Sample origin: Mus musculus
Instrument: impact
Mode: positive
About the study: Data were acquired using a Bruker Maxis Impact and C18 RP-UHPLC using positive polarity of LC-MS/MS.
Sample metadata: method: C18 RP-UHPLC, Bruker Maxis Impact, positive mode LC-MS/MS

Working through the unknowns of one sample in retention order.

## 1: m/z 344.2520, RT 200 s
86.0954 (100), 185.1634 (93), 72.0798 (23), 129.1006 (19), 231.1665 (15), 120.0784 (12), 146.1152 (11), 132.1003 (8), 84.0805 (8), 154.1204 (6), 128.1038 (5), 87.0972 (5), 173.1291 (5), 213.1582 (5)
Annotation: Tentatively Val-Leu-Ile, CCC(C)C(NC(=O)C(CC(C)C)NC(=O)C(N)C(C)C)C(=O)O or a related isomer (C17H33N3O4, [M+H]+). Likely class: Polypeptides.
Fragment ions: 72.0798 = C4H10N+ | 84.0805 = C5H10N+ | 86.0954 = C5H12N+ | 129.1006 = C6H13N2O+ | 132.1003 = C6H14NO2+ | 185.1634 = C10H21N2O+ | 213.1582 = C11H21N2O2+
Ranked candidates for C17H33N3O4 [M+H]+: 0.06 Val-Ile-Ile, CCC(C)C(NC(=O)C(NC(=O)C(N)C(C)C)C(C)CC)C(=O)O | 0.04 Val-Ile-Leu, CCC(C)C(NC(=O)C(N)C(C)C)C(=O)NC(CC(C)C)C(=O)O | 0.03 Val-Leu-Ile, CCC(C)C(NC(=O)C(CC(C)C)NC(=O)C(N)C(C)C)C(=O)O | 0.87 not listed

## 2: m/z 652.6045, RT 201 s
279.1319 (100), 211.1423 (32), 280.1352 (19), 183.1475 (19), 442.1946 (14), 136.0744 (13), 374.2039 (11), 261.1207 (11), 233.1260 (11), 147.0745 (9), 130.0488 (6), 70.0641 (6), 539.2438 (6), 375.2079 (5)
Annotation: Small ions: 147.0745 C5H11N2O3+, 130.0488 C5H8NO3+, 70.0641 C4H8N+.

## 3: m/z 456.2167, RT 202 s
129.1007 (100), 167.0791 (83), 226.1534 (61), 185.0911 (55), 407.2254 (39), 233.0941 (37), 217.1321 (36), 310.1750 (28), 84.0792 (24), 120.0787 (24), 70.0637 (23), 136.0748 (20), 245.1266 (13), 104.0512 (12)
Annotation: Small ions: 84.0792 C5H10N+, 70.0637 C4H8N+.

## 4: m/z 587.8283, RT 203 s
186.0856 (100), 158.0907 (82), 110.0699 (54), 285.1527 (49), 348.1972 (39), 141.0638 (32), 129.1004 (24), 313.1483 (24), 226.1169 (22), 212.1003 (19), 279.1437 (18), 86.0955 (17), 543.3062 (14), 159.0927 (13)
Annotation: Small ions: 86.0955 C5H12N+.

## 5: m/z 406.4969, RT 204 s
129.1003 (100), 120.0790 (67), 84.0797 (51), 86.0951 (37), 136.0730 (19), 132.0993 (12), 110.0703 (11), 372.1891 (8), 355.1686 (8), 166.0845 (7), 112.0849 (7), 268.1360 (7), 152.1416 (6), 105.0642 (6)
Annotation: Small ions: 105.0642 C3H9N2O2+, 86.0951 C5H12N+, 84.0797 C5H10N+.

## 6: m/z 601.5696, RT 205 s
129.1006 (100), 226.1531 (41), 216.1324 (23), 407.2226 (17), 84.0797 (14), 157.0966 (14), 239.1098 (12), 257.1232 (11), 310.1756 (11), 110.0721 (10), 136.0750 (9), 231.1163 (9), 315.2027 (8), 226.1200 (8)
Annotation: Small ions: 84.0797 C5H10N+.

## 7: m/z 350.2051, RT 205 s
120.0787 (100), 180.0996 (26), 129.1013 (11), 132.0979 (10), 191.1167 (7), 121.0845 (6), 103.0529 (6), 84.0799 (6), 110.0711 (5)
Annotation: Tentative composition C18H28N3O4+. A better scan would help confirm this.
Fragment ions: 84.0799 = C5H10N+ | 103.0529 = C8H7+ | 110.0711 = C5H8N3+ | 129.1013 = C6H13N2O+ | 191.1167 = C11H15N2O+

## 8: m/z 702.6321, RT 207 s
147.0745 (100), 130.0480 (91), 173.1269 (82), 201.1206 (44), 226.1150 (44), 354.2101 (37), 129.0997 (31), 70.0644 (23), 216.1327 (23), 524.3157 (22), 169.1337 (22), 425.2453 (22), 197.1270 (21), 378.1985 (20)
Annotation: Small ions: 169.1337 C9H17N2O+, 147.0745 C5H11N2O3+, 70.0644 C4H8N+.

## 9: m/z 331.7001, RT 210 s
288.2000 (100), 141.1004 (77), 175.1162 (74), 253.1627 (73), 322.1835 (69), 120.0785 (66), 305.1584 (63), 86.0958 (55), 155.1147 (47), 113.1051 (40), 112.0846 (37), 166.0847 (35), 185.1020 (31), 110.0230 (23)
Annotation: Small ions: 110.0230 C5H4NO2+, 86.0958 C5H12N+.

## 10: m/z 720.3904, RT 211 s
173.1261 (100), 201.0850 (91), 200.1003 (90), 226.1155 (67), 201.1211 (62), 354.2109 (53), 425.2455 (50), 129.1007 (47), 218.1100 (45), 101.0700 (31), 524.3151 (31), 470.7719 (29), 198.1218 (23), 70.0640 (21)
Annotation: Small ions: 101.0700 C4H9N2O+, 70.0640 C4H8N+.

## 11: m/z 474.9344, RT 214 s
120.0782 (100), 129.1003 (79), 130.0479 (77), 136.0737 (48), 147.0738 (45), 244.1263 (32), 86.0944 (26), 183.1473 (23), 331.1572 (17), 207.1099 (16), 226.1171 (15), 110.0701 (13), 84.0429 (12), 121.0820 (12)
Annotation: Not annotated.

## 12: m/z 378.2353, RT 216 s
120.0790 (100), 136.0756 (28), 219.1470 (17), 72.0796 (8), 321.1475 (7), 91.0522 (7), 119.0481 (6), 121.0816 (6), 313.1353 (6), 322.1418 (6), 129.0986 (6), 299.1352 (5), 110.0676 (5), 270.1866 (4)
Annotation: Small ions: 136.0756 C8H10NO+, 72.0796 C4H10N+.

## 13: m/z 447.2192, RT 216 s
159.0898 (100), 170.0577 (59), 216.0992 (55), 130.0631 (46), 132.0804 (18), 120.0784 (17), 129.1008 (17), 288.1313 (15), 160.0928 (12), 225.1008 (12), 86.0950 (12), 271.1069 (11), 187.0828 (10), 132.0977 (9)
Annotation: Ion C22H31N4O6+, likely [M+H]+ of C22H30N4O6; structure open.
Fragment ions: 86.0950 = C5H12N+ | 129.1008 = C6H13N2O+ | 132.0804 = C9H10N+ | 159.0898 = C10H11N2+ | 225.1008 = C14H13N2O+ | 271.1069 = C15H15N2O3+ | 288.1313 = C15H18N3O3+
Ranked candidates for C22H30N4O6 [M+H]+: 0.13 CC(C)CC(NC(=O)C(CCC(=O)O)NC(=O)C(N)Cc1c[nH]c2ccccc12)C(=O)O | 0.07 CCC(C)C(NC(=O)C(CCC(=O)O)NC(=O)C(N)Cc1c[nH]c2ccccc12)C(=O)O | 0.80 not listed

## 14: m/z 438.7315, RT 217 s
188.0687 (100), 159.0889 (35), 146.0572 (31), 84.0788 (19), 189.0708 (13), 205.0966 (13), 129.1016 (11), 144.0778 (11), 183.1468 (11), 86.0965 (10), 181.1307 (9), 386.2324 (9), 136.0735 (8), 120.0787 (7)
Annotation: Small ions: 86.0965 C5H12N+.

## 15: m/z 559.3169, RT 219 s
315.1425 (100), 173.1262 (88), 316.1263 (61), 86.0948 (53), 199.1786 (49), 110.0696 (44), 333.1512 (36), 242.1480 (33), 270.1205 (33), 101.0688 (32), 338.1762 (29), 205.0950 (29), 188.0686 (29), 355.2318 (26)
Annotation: Small ions: 86.0948 C5H12N+.

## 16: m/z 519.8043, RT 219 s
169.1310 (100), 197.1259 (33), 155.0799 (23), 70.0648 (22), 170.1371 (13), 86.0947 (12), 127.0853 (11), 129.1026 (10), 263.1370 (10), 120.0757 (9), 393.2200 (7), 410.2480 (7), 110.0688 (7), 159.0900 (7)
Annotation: Small ions: 129.1026 C6H13N2O+, 70.0648 C4H8N+.

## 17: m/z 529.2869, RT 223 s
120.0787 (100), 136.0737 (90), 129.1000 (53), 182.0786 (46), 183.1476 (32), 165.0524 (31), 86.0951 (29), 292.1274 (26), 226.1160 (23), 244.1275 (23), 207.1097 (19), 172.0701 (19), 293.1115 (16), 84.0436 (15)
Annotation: Small ions: 172.0701 C6H10N3O3+, 86.0951 C5H12N+, 84.0436 C4H6NO+.

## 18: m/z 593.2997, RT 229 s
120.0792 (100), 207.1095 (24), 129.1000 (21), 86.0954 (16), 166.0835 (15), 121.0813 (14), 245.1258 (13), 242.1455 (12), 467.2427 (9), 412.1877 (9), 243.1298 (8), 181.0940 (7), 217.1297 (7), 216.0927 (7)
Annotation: Small ions: 86.0954 C5H12N+.

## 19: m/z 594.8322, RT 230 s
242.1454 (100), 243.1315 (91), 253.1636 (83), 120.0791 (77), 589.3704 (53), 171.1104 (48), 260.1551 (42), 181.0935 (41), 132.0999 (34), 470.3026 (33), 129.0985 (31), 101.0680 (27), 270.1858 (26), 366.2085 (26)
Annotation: Unknown.

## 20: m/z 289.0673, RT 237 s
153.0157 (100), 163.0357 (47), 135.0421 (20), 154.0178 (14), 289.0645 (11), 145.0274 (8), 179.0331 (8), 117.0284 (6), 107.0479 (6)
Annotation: Unknown.

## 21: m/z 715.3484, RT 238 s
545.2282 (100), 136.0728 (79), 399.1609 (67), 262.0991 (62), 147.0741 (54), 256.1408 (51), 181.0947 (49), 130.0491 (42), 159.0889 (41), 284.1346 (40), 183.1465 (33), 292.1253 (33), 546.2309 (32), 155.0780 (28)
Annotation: Small ions: 130.0491 C5H8NO3+.

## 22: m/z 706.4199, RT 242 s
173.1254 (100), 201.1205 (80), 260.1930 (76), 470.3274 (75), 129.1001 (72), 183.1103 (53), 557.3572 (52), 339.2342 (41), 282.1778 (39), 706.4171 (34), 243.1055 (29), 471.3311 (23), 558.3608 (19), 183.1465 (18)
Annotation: Unknown.

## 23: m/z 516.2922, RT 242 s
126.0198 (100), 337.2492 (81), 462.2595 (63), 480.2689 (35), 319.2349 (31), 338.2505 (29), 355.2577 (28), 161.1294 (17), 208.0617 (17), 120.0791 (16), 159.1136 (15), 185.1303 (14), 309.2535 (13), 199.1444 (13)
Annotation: Tentative composition C26H44NO7S+. The selected precursor is its M+2 isotope peak.

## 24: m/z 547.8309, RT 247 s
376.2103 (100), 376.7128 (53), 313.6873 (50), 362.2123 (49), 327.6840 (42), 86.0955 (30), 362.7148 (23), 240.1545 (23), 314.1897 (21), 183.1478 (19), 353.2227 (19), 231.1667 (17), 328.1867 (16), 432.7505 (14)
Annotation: Small ions: 86.0955 C5H12N+.

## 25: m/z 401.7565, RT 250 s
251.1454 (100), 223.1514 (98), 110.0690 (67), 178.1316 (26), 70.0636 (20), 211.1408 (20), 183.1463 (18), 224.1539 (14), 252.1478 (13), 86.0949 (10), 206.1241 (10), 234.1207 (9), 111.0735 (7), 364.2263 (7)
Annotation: Small ions: 86.0949 C5H12N+, 70.0636 C4H8N+.

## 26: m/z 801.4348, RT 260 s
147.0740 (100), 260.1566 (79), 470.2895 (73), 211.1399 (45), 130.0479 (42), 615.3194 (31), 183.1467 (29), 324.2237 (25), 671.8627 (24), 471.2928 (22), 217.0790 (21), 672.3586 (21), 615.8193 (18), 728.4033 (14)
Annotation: Unknown.

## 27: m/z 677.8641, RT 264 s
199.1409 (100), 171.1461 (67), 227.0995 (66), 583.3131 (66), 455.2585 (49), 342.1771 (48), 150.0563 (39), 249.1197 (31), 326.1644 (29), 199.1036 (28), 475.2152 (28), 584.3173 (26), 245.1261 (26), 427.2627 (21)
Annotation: Not annotated.

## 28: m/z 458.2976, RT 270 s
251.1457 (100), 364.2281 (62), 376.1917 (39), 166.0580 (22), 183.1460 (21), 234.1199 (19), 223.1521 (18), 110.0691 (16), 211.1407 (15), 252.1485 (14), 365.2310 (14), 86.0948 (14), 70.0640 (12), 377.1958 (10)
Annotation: Small ions: 86.0948 C5H12N+, 70.0640 C4H8N+.

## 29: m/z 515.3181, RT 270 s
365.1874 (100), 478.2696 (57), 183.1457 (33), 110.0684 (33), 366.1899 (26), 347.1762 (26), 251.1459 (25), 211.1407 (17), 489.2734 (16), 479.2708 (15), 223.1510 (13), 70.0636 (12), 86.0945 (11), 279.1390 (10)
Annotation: Tentative composition C23H43N6O7+. This spectrum alone may not be enough to confirm it.
Fragment ions: 70.0636 = C4H8N+ | 211.1407 = C6H19N4O4+ | 223.1510 = C6H19N6O3+ | 279.1390 = C8H19N6O5+ | 347.1762 = C13H25N5O6+•
